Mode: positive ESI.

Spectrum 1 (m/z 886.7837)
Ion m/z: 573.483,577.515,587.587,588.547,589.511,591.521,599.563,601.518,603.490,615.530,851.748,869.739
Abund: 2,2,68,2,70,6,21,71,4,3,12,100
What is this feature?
Precursor loses H2O + NH3 to 851.748. Assigned ions: 851.748 C56H99O5+, 601.518 C39H69O4+. The ion is C56H104NO6+. RT = 27.3 min

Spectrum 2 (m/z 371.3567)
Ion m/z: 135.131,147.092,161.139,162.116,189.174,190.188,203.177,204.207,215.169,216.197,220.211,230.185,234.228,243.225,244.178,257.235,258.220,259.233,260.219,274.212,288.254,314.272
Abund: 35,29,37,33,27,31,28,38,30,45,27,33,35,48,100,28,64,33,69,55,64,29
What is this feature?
Fragments with one fitting formula: 161.139 C6H17N4O+. Formula: undetermined. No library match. RT = 27.9 min

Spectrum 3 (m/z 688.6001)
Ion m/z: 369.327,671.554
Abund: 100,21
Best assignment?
Ion formula probably C47H78NO2+. This scan alone may not settle the call. Some main peaks are unassigned, so the spectrum may be mixed. RT = 27.5 min

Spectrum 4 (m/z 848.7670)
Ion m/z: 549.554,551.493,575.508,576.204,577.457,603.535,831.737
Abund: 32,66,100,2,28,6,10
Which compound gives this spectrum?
The ion is C53H102NO6+. This scan alone may not settle the call. RT = 27.6 min

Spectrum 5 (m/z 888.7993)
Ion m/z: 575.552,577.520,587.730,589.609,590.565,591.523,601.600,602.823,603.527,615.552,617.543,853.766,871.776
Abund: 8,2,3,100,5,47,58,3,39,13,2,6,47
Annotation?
Precursor loses NH3 to 871.776. Fragment formulas: 871.776 C56H103O6+, 853.766 C56H101O5+. Ion formula probably C56H106NO6+. RT = 27.8 min

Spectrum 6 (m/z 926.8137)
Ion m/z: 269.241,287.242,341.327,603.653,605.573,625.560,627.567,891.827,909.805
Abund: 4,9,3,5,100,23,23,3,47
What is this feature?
The ion is C59H108NO6+. This scan alone may not settle the call. RT = 28.0 min

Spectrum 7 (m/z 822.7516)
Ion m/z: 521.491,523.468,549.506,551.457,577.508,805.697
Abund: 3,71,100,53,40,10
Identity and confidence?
Ion formula probably C51H100NO6+. RT = 27.6 min

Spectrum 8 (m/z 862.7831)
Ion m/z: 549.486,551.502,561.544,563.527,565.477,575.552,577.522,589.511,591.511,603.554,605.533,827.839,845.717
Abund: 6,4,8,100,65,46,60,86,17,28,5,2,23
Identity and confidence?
Fragments: 603.554 C36H75O6+, 549.486 C35H65O4+. The ion is C54H104NO6+. RT = 27.9 min

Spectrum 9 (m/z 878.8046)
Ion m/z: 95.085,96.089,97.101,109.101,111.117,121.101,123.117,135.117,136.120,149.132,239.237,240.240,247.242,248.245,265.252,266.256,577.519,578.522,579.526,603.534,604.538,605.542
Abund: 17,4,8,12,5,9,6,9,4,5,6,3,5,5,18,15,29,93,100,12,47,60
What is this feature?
The ion is C55H106NO6+. The selected precursor is its M+2 isotope peak. RT = 28.0 min

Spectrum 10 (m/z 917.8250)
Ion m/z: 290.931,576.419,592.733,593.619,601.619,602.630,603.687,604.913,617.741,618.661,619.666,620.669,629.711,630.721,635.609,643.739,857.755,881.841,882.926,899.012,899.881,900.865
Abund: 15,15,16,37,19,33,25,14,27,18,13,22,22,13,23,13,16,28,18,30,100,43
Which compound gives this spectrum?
Ion formula probably C57H109N2O6+. This scan alone may not settle the call. RT = 28.0 min

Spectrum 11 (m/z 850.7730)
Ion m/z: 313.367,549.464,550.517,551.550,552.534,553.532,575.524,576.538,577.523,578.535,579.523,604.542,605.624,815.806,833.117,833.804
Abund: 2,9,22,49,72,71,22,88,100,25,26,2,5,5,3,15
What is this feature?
The ion is C53H102NO6+. The selected precursor is its M+2 isotope peak. RT = 27.7 min

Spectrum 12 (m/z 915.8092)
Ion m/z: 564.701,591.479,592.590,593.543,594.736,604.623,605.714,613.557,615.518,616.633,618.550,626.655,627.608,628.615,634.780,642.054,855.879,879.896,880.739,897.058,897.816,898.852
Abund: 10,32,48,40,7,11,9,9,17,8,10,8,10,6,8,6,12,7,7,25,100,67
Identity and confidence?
Ion formula probably C57H107N2O6+. This ion alone may not settle the call. RT = 27.6 min

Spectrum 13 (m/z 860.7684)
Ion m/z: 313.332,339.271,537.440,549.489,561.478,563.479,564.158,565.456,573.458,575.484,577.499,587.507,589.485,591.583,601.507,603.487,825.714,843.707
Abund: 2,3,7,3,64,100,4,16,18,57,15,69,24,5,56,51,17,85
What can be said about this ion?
Ion formula probably C54H102NO6+. Some main peaks are unassigned, so the spectrum may be mixed. RT = 27.5 min

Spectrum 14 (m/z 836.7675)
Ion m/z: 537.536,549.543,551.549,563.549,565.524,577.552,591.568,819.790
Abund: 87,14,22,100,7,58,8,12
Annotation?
Ion formula probably C52H102NO6+. This scan alone may not settle the call. RT = 27.8 min

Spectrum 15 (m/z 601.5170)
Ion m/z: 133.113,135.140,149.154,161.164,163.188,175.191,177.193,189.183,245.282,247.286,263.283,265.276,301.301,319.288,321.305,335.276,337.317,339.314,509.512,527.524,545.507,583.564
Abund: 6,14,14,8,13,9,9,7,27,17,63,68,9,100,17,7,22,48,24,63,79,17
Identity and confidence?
Ion formula probably C39H69O4+. This scan alone may not settle the call. Some main peaks are unassigned, so the spectrum may be mixed. RT = 27.6 min

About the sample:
Source: Homo sapiens
Method: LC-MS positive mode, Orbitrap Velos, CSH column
Material: plasma
Extract: modified Folch chloroform/methanol
Project: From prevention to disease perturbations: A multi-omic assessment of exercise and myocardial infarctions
